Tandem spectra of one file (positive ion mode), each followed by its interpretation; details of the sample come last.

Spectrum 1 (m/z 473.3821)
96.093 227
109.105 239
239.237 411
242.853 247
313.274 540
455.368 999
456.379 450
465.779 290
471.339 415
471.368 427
Precursor loses H2O to 455.368. No confident formula. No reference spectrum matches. Observed at 486 s.

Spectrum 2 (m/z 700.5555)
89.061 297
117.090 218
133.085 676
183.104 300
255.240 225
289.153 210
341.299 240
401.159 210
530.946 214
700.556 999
Best ion formula, uncertain: C36H78NO11+. This scan alone may not settle the call. Some main peaks are unassigned, so the spectrum may be mixed. Observed at 488 s.

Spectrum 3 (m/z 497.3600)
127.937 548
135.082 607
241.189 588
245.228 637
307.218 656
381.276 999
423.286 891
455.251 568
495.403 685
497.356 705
No confident formula. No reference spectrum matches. Observed at 489 s.

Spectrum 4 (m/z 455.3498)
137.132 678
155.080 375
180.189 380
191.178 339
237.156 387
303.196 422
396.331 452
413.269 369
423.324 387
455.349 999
The ion is C30H47O3+. This scan alone may not settle the call. Some main peaks are unassigned, so the spectrum may be mixed. Observed at 490 s.

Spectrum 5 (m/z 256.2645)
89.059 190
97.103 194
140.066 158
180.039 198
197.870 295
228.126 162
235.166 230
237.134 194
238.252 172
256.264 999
Best ion formula, uncertain: C16H34NO+. This scan alone may not settle the call. Some main peaks are unassigned, so the spectrum may be mixed. Observed at 490 s.

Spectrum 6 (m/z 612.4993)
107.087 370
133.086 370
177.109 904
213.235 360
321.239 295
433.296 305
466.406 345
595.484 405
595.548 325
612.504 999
Best ion formula, uncertain: C32H70NO9+. This scan alone may not settle the call. Some main peaks are unassigned, so the spectrum may be mixed. Observed at 491 s.

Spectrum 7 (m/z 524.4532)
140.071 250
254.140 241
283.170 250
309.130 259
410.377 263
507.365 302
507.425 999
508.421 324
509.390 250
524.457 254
Best ion formula, uncertain: C28H62NO7+. This scan alone may not settle the call. Observed at 495 s.

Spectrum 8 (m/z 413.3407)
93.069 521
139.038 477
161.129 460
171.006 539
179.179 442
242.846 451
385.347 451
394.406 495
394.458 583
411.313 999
Best ion formula, uncertain: C28H45O2+. This ion alone may not settle the call. Some main peaks are unassigned, so the spectrum may be mixed. Observed at 496 s.

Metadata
Sample origin: Homo sapiens
Acquired on: maXis
Run details: time: week 5.5; clinical group: healthy; treatment: common beauty products applied; material: skin swab, Foot; method: C18 positive ESI, maXis Q-TOF
Title: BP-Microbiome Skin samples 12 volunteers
